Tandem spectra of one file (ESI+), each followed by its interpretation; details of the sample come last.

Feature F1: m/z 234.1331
57.033:100 [C3H5O+]; 60.078:83; 103.039:50 [C4H7O3+]; 73.027:46 [C3H5O2+]; 59.071:37; 100.935:20; 79.051:15; 220.128:14; 101.020:13; 163.108:12; 104.110:10; 58.067:9; 193.103:9; 84.084:6
Assignment: Ion formula probably C10H20NO5+. This scan alone may not settle the call. Estimated probability 0.86. RT 4.2 min.

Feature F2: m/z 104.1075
58.066:100 [C3H8N+ dimethyliminium]; 74.920:36; 59.073:35; 60.082:24 [C3H10N+ protonated trimethylamine]; 65.040:17; 50.015:15; 91.922:14; 56.050:11 [C3H6N+ (C2H8O lost)]; 63.024:9; 77.042:7; 61.983:4
Assignment: [M]+ of C5H14NO, probably Choline, C[N+](C)(C)CCO. This scan alone may not settle the call. Estimated probability 0.77. RT 4.3 min.
Ranked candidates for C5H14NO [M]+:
- Choline, C[N+](C)(C)CCO 77%
- none of these 23%

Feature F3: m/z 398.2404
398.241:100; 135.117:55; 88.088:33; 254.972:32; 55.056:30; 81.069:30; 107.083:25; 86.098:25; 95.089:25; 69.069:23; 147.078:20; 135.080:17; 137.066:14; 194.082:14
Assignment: Small ions: 86.098 C5H12N+, 69.069 C5H9+. Possible markers: 86.098 (leucine or isoleucine immonium). RT 4.3 min.

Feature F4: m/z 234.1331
73.028:100 [C3H5O2+]; 57.033:83 [C3H5O+]; 60.080:70 [C3H10N+]; 104.108:65 [C5H14NO+]; 55.018:40 [C3H3O+]; 55.031:32; 214.078:29; 124.071:27; 75.008:25 [C2H3O3+]; 190.109:24; 59.072:23; 79.054:22 [C6H7+]; 82.062:21; 91.053:18 [C7H7+]
Assignment: Ion formula probably C10H20NO5+. Estimated probability 0.88. RT 4.4 min.

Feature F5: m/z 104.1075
58.065:100 [C3H8N+ (C2H6O lost)]; 74.918:25; 60.075:19; 77.038:11; 75.932:11; 51.023:10; 62.992:9
Assignment: Ion formula C5H14NO+; adduct and structure open. Likely class: Organonitrogen compounds. This scan alone may not settle the call. Estimated probability 0.98. RT 4.4 min.

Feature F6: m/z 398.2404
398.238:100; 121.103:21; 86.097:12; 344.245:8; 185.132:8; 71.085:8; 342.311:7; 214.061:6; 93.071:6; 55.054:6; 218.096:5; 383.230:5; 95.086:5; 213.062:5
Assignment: Small ions: 95.086 C7H11+, 93.071 C7H9+, 86.097 C5H12N+, 71.085 C5H11+, 55.054 C4H7+. Possible markers: 86.097 (leucine or isoleucine immonium). RT 4.4 min.

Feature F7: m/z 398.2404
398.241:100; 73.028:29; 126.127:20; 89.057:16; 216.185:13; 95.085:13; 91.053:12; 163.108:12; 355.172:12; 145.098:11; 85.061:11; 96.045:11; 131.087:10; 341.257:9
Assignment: Small ions: 126.127 C8H16N+, 96.045 C5H6NO+, 95.085 C7H11+, 73.028 C3H5O2+. RT 4.4 min.

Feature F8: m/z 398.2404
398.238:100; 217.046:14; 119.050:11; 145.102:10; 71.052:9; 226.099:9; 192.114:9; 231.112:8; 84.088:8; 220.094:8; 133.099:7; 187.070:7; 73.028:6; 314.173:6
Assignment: Small ions: 145.102 C11H13+, 73.028 C3H5O2+. RT 4.4 min.

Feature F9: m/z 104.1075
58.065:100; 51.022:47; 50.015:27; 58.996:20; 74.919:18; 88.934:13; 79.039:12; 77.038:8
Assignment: Ion formula C5H14NO+; adduct and structure open. RT 4.5 min.

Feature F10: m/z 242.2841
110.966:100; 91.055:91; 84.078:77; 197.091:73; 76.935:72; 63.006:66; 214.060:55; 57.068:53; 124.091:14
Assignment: Ion formula probably C16H36N+. Some main peaks are unassigned, so the spectrum may be mixed. RT 4.5 min.

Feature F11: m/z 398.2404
398.238:100 [precursor]; 120.080:27 [C8H10N+]; 62.980:25; 137.058:22 [C6H10NaO2+]; 149.094:21 [C8H14NaO+]; 310.157:19; 126.126:18 [C8H16N+]; 110.058:17 [C4H9NNaO+]; 96.065:16; 109.064:16 [C7H9O+]; 57.067:16; 121.059:15; 383.042:13; 382.211:13 [C20H29N3NaO3+ (CH4 lost)]
Assignment: Ion formula probably C21H33N3NaO3+. Another ion of the same compound would help confirm this. Estimated probability 0.72. RT 4.5 min.

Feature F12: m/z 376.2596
57.070:100 [C4H9+]; 209.127:16 [C11H17N2O2+]; 292.206:15; 147.116:15 [C11H15+]; 58.073:14; 125.070:14 [C6H9N2O+]; 218.132:13; 276.187:11; 130.083:10; 303.187:10; 210.153:9; 67.054:9 [C5H7+]; 275.174:9 [C16H23N2O2+]; 59.049:8 [C3H7O+]
Assignment: Ion C21H34N3O3+, likely [M+H]+ of C21H33N3O3; structure open. This scan alone may not settle the call. Estimated probability 0.76. RT 4.5 min.
Ranked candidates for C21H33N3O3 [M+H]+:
- CC(C)(C)C(=O)Nc1cc(NC(=O)C(C)(C)C)cc(NC(=O)C(C)(C)C)c1 19%
- none of these 81%

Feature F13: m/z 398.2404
398.241:100 [precursor]; 105.071:17 [C8H9+]; 149.127:11 [C6H17N2O2+]; 135.080:9 [C9H11O+]; 189.143:8; 59.067:8; 109.062:8; 159.119:8; 353.227:6; 93.071:6 [C7H9+]; 143.083:5; 138.068:5; 283.236:5 [C16H31N2O2+]; 113.059:4 [C6H9O2+]
Assignment: Ion C21H33N3NaO3+, likely [M+Na]+ of C21H33N3O3; structure open. Another ion of the same compound would help confirm this. Estimated probability 0.73. RT 4.6 min.

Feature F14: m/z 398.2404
398.243:100 [precursor]; 91.053:22; 163.072:21 [C8H12NaO2+]; 129.068:18; 61.039:17; 70.074:15; 81.069:14; 253.057:14; 69.068:13; 130.066:12 [C9H8N+]; 56.061:11; 161.130:11; 380.353:11; 56.047:10
Assignment: Ion C21H33N3NaO3+, likely [M+Na]+ of C21H33N3O3; structure open. Another ion of the same compound would help confirm this. Estimated probability 0.74. RT 4.6 min.

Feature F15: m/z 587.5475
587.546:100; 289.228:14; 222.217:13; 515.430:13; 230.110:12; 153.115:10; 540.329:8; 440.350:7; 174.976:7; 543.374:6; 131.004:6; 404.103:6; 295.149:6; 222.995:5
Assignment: Ion formula C36H72N2NaO2+; adduct and structure open. Another ion of the same compound would help confirm this. RT 4.6 min.

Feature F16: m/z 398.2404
398.240:100 [precursor]; 55.053:23 [C4H7+]; 96.060:15; 152.029:15; 153.052:13 [C6H10NaO3+]; 133.098:12; 185.124:11; 147.116:11; 229.137:11; 91.055:10 [C7H7+]; 226.118:10; 137.063:10; 180.112:8; 145.097:8 [C6H13N2O2+]
Assignment: Ion C21H33N3NaO3+, likely [M+Na]+ of C21H33N3O3; structure open. Another ion of the same compound would help confirm this. Estimated probability 0.73. RT 4.6 min.

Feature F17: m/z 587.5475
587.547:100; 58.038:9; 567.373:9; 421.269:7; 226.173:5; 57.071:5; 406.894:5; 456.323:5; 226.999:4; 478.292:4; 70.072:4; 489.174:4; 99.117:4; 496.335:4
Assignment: Ion formula C36H72N2NaO2+; adduct and structure open. Another ion of the same compound would help confirm this. RT 4.6 min.

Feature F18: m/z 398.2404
398.245:100 [precursor]; 81.069:14; 299.186:14; 123.116:13 [C9H15+]; 210.143:11; 157.098:11; 117.069:10 [C9H9+]; 283.274:9; 109.102:8 [C8H13+]; 137.129:7; 95.052:6; 337.988:6; 97.103:5; 93.071:4 [C7H9+]
Assignment: Ion formula probably C21H33N3NaO3+. Another ion of the same compound would help confirm this. Estimated probability 0.73. RT 4.7 min.

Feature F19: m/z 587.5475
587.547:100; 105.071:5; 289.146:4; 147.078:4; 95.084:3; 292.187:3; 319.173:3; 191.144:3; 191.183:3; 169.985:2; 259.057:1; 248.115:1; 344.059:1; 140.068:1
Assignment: Ion formula C36H72N2NaO2+; adduct and structure open. Another ion of the same compound would help confirm this. RT 4.7 min.

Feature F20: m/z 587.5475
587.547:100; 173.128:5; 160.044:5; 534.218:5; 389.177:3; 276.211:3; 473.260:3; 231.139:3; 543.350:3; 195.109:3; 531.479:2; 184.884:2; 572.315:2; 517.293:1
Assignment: Ion formula C36H72N2NaO2+; adduct and structure open. Another ion of the same compound would help confirm this. RT 4.7 min.

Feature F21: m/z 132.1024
58.065:100 [C3H8N+ (C3H6O2 lost)]; 59.070:26; 67.039:11; 106.063:9; 89.038:5; 62.926:3
Assignment: Ion formula C6H14NO2+; adduct and structure open. This scan alone may not settle the call. Estimated probability 0.96. RT 4.7 min.
Ranked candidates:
- Alanine betaine, CC(C(=O)[O-])[N+](C)(C)C as [M+H]+ 26%
- (2-methoxy-2-oxoethyl)-trimethylazanium, COC(=O)C[N+](C)(C)C as [M]+ 5%
- Beta-alanine betaine, C[N+](C)(C)CCC(=O)[O-] as [M+H]+ 4%
- (3-hydroxy-2-oxopropyl)-trimethylazanium, C[N+](C)(C)CC(=O)CO as [M]+ 3%
- none of these 62%

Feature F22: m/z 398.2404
398.240:100 [precursor]; 137.097:26 [C9H13O+]; 243.120:25; 188.148:24; 109.065:19 [C7H9O+]; 91.052:19; 71.086:18 [C5H11+]; 260.159:12 [C14H23NNaO2+]; 99.045:11 [C5H7O2+]; 174.062:9; 162.068:9; 55.055:8 [C4H7+]; 340.218:7; 205.175:7
Assignment: Ion formula probably C21H33N3NaO3+. Another ion of the same compound would help confirm this. Estimated probability 0.71. RT 4.7 min.

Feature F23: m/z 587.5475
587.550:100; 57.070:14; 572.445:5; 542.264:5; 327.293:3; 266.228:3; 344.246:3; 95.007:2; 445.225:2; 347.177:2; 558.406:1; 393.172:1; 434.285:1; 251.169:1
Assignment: Ion formula C36H72N2NaO2+; adduct and structure open. Another ion of the same compound would help confirm this. RT 4.7 min.

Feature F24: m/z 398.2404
398.242:100 [precursor]; 73.026:19; 69.031:16 [C2H6NaO+]; 235.152:16; 211.148:14 [C16H19+]; 112.088:14 [C5H10N3+]; 215.140:12; 150.084:11; 223.145:10; 83.084:10 [C6H11+]; 159.116:10 [C12H15+]; 145.098:9; 396.299:8; 149.130:8
Assignment: Ion formula probably C21H33N3NaO3+. Another ion of the same compound would help confirm this. Estimated probability 0.74. RT 4.7 min.

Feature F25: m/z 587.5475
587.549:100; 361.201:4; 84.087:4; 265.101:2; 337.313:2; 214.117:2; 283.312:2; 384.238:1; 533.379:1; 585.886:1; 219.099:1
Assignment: Ion formula C36H72N2NaO2+; adduct and structure open. Another ion of the same compound would help confirm this. RT 4.7 min.

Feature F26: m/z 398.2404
398.240:100 [precursor]; 58.065:30 [C3H8N+]; 121.100:26 [C9H13+]; 95.087:19 [C7H11+]; 55.051:14; 91.053:14 [C7H7+]; 109.066:12 [C7H9O+]; 206.104:11; 313.166:8; 383.225:8; 143.084:7; 89.058:7; 73.028:7 [C3H5O2+]; 295.187:5
Assignment: Ion formula probably C21H33N3NaO3+. Another ion of the same compound would help confirm this. Estimated probability 0.70. RT 4.7 min.

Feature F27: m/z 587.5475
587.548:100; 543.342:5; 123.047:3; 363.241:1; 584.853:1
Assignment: Ion formula C36H72N2NaO2+; adduct and structure open. Another ion of the same compound would help confirm this. RT 4.7 min.

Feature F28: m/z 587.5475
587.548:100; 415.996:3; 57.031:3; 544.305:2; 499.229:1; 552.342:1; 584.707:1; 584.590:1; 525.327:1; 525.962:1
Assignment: Ion formula C36H72N2NaO2+; adduct and structure open. Another ion of the same compound would help confirm this. RT 4.8 min.

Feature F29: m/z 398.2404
398.239:100 [precursor]; 91.053:44; 137.097:18 [C9H13O+]; 95.089:17; 371.175:13; 330.075:12; 275.214:11 [C17H27N2O+]; 337.250:11; 383.341:10; 93.063:8; 119.082:8; 382.199:7; 108.087:7; 358.183:6
Assignment: Ion C21H33N3NaO3+, likely [M+Na]+ of C21H33N3O3; structure open. Another ion of the same compound would help confirm this. Estimated probability 0.77. RT 4.8 min.

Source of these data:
Source given for the study: Marine sponges, algae and tunicates
Study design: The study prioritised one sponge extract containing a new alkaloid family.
Sample: extract: n-BuOH partition of EtOH extract; method: UPLC-QTOF MS/MS, Agilent 6545; material: marine sponge n-BuOH extract
Dataset: Marine Specimens Lab
